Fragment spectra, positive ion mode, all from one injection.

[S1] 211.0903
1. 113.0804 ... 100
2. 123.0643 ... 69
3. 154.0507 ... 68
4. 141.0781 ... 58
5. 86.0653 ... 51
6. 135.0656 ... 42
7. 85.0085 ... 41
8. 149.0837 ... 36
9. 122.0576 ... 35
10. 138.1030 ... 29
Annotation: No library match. No formula scored well. Small ions: 138.1030 C7H12N3+. Retention time: 46 s.

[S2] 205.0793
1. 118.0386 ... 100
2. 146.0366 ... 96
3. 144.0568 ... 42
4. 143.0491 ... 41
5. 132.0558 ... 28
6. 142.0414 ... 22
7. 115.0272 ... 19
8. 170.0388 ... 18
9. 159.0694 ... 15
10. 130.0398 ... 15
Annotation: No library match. No formula scored well. Retention time: 47 s.

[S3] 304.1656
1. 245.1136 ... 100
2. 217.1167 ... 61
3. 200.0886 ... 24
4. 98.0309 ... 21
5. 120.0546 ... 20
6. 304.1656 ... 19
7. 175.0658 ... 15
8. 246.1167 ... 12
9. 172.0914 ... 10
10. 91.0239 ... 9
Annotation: Reads as magnesium adduct ion (MgC14H29O3Cl+). Retention time: 61 s.

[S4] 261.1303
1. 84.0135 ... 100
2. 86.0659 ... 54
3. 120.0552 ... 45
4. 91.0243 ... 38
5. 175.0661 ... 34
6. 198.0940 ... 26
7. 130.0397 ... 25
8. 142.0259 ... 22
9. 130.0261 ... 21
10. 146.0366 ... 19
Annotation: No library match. No formula scored well. Small ions: 120.0552 C6H6N3+. Retention time: 68 s.

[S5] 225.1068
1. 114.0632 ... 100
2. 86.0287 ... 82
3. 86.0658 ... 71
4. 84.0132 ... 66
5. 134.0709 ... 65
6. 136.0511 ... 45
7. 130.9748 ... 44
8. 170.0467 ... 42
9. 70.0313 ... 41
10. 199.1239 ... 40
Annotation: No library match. No formula scored well. Retention time: 75 s.

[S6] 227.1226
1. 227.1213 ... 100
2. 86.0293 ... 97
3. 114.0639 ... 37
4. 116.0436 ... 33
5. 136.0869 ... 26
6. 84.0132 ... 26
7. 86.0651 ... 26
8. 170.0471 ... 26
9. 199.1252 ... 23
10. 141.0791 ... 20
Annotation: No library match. No formula scored well. Retention time: 76 s.

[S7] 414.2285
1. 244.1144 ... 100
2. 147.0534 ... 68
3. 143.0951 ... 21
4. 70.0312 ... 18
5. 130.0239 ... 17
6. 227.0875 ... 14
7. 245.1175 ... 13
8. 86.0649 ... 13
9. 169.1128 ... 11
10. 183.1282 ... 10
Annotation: Reads as magnesium adduct ion (MgC18H36N3O4S+). Retention time: 81 s.

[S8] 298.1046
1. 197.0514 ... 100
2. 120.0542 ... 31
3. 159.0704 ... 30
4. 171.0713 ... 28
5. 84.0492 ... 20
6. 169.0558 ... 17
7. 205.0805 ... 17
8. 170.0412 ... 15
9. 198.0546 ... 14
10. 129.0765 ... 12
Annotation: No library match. No formula scored well. Retention time: 88 s.

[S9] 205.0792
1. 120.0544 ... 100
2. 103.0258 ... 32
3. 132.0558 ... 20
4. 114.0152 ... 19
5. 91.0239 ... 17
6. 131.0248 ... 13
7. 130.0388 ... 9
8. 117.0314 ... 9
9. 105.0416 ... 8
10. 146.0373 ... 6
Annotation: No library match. No formula scored well. Losses from the precursor: C3H9NO2 to 114.0152. Retention time: 91 s.

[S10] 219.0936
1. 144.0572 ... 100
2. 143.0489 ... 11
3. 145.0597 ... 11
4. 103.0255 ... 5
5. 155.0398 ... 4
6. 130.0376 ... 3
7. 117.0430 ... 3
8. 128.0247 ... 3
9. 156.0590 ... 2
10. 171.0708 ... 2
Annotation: Likely inorganic or metal-containing ion. This scan alone may not settle the call. Retention time: 100 s.

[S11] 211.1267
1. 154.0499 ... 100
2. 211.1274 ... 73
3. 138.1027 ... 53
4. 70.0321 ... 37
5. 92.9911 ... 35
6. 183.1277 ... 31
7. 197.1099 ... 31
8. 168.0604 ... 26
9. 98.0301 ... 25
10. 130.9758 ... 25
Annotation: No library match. No formula scored well. Retention time: 114 s.

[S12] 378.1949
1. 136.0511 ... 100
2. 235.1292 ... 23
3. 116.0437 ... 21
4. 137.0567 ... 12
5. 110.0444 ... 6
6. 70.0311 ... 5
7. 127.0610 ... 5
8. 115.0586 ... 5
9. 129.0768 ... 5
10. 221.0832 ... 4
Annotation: Reads as magnesium adduct ion (MgC11H31N4O7Na+). Retention time: 122 s.

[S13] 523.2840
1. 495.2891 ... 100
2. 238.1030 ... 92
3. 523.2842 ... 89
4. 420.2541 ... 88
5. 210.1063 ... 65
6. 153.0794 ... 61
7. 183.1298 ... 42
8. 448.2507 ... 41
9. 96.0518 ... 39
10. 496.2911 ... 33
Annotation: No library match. No formula scored well. Losses from the precursor: CO to 495.2891, C2H5NO2 to 448.2507. Retention time: 137 s.

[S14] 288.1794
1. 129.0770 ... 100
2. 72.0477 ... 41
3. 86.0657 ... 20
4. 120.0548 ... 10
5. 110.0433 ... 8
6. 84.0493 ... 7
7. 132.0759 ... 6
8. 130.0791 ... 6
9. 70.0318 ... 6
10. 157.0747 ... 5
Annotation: Reads as magnesium adduct ion (MgC13H28O5+). Retention time: 146 s.

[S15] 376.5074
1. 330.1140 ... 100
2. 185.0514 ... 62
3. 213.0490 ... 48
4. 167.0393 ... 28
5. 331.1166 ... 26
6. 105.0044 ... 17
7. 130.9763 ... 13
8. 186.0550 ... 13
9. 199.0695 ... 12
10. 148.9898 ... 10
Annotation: Likely inorganic or metal-containing ion. This scan alone may not settle the call. Retention time: 245 s.

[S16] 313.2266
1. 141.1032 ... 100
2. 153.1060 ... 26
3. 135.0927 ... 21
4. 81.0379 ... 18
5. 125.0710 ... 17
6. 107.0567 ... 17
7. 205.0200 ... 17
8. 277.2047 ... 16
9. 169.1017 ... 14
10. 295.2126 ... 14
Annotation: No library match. No formula scored well. Losses from the precursor: 2 H2O to 277.2047. Small ions: 169.1017 C13H13+, 125.0710 C6H9N2O+. Retention time: 246 s.

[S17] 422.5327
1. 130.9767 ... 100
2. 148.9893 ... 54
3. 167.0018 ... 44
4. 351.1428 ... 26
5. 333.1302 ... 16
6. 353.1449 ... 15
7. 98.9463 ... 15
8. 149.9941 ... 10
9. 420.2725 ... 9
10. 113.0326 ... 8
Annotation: Likely inorganic or metal-containing ion. This scan alone may not settle the call. Retention time: 250 s.

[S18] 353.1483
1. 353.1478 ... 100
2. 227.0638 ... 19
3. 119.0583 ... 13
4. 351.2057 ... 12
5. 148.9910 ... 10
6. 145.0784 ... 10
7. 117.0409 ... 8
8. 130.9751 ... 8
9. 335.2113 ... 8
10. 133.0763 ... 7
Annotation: Ion formula probably C18H22N2NaO4+. This scan alone may not settle the call. Retention time: 256 s.

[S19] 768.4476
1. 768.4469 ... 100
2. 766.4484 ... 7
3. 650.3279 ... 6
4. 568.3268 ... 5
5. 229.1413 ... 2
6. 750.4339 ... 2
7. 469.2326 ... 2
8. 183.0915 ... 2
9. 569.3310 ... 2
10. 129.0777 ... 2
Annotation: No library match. No formula scored well. Losses from the precursor: H2O to 750.4339. Retention time: 260 s.

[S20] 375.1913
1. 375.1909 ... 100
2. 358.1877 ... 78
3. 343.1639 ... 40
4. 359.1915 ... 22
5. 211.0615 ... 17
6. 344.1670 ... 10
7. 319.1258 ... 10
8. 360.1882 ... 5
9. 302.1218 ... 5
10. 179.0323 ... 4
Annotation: Ion formula probably C20H27N2O5+. This ion alone may not settle the call. Retention time: 275 s.

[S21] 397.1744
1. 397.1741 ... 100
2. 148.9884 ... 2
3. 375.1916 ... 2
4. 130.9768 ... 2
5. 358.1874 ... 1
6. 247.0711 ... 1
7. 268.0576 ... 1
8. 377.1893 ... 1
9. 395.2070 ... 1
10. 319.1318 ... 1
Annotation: Ion formula probably C20H26N2NaO5+. This scan alone may not settle the call. Retention time: 276 s.

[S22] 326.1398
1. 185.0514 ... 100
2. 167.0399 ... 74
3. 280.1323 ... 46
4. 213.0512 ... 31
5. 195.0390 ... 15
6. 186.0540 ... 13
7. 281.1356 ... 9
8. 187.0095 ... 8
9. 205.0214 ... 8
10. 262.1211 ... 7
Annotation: Likely formula C19H19NO4 ([M+H]+, ion C19H20NO4+). Much of the strong signal is not assigned to this ion. Retention time: 280 s.

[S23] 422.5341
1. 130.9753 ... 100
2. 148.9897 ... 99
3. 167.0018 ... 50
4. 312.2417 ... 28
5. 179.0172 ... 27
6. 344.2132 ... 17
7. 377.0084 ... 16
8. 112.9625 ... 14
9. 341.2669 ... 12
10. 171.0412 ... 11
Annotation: Likely inorganic or metal-containing ion. Retention time: 302 s.

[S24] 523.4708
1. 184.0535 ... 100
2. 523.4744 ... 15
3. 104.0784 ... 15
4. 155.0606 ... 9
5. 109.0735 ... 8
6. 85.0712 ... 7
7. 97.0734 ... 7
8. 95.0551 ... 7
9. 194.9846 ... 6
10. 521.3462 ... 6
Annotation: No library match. No formula scored well. Small ions: 155.0606 C10H7N2+. Retention time: 306 s.

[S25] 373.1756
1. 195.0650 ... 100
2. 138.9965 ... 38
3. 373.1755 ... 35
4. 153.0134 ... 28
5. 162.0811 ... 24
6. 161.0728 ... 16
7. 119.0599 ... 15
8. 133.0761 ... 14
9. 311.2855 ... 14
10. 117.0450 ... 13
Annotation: Ion formula probably C20H25N2O5+. This ion alone may not settle the call. Retention time: 339 s.

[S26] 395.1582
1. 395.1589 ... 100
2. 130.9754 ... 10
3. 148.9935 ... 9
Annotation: Ion formula C20H24N2NaO5+; adduct and structure open. This scan alone may not settle the call. Retention time: 342 s.

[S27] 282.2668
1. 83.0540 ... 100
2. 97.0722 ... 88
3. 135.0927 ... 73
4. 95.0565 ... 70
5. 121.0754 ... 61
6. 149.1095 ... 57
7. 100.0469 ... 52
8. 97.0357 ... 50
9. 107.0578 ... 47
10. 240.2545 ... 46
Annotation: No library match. No formula scored well. Retention time: 357 s.

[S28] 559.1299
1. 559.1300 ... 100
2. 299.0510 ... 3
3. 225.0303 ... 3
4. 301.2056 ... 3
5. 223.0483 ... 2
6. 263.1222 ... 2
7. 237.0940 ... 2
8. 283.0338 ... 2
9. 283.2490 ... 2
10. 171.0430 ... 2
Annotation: Ion formula probably C26H25ClN6NaO3S+. This scan alone may not settle the call. Retention time: 373 s.
Structure candidates for C26H25ClN6O3S [M+Na]+, most likely first: N#CCCN(C1CCCC1)S(=O)(=O)c1ccc(Nc2ncc3c(n2)-c2ccc(Cl)cc2NC(=O)C3)cc1 (0.08); [C-]#[N+]CCN(C1CCCC1)S(=O)(=O)c1ccc(Nc2ncc3c(n2)-c2ccc(Cl)cc2NC(=O)C3)cc1 (0.03); none of these (0.89)

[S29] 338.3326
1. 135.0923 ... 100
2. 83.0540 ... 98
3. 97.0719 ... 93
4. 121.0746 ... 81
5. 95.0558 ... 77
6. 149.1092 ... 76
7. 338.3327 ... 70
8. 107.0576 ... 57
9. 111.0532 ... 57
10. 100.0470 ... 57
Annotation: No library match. No formula scored well. Retention time: 410 s.

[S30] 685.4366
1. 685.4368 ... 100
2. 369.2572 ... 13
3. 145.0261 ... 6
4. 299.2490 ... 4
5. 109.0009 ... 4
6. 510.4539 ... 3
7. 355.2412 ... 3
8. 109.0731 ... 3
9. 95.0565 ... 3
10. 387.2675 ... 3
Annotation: Ion formula probably C37H67O7P2+. This scan alone may not settle the call. Retention time: 421 s.

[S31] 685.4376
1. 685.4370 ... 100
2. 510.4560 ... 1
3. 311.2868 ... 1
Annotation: Ion formula probably C37H67O7P2+. This scan alone may not settle the call. Retention time: 436 s.

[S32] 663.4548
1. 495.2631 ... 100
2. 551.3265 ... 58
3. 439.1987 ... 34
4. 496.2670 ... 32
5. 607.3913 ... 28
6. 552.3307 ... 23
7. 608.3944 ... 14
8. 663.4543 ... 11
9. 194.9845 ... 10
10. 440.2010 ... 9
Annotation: Ion formula C42H64O4P+; adduct and structure open. This scan alone may not settle the call. Retention time: 438 s.

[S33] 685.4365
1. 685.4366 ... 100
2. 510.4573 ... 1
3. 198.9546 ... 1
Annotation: Ion formula probably C37H67O7P2+. This scan alone may not settle the call. Retention time: 439 s.

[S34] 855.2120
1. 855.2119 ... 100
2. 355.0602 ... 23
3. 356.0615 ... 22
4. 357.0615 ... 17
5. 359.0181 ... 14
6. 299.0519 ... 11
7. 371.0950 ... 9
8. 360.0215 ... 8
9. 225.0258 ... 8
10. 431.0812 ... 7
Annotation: Ion formula probably C42H40NaO18+. This scan alone may not settle the call. Retention time: 457 s.

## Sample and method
Organism listed for the study: Skin microbe isolates
MS platform: impact HD
Sample metadata: setting: human skin isolate; material: culture extract of skin isolate; extract: SPE HLB, 100% MeOH elution; medium: TSB
Dataset: Human Skin Microbiome Isolates
